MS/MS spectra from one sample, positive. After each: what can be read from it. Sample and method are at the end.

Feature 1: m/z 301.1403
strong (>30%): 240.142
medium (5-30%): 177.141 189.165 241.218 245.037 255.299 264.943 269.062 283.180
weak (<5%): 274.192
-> Ion formula C16H22NaO4+; adduct and structure open. This ion alone may not settle the call. Some main peaks are unassigned, so the spectrum may be mixed. RT = 634 s

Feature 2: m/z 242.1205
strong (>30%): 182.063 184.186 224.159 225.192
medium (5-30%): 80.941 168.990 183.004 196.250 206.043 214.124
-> Ion formula probably C12H20NO2S+. This scan alone may not settle the call. Some main peaks are unassigned, so the spectrum may be mixed. RT = 646 s

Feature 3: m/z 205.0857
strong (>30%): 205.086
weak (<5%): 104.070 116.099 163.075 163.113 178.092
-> Ion formula probably C12H13O3+. RT = 650 s

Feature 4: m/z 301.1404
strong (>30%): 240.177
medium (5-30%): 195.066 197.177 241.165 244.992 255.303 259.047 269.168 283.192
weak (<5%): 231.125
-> Ion formula probably C16H22NaO4+. This scan alone may not settle the call. Some main peaks are unassigned, so the spectrum may be mixed. RT = 667 s

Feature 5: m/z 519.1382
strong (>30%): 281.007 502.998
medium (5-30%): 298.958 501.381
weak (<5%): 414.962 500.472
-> Likely siloxane background ion. This scan alone may not settle the call. RT = 668 s

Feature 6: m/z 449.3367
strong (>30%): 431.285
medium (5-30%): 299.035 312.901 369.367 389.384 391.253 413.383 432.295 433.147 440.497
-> Ion formula probably C26H45N2O4+. This scan alone may not settle the call. Some main peaks are unassigned, so the spectrum may be mixed. RT = 673 s

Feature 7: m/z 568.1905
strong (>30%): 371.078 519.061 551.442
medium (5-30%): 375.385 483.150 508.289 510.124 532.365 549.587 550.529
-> Likely siloxane background ion. This scan alone may not settle the call. RT = 675 s

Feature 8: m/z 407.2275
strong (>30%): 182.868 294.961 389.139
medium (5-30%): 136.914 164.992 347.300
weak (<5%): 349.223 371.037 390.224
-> Ion formula probably C20H39O4S2+. This scan alone may not settle the call. Some main peaks are unassigned, so the spectrum may be mixed. RT = 684 s

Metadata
Acquired on: LTQ Velos ETD
Sample: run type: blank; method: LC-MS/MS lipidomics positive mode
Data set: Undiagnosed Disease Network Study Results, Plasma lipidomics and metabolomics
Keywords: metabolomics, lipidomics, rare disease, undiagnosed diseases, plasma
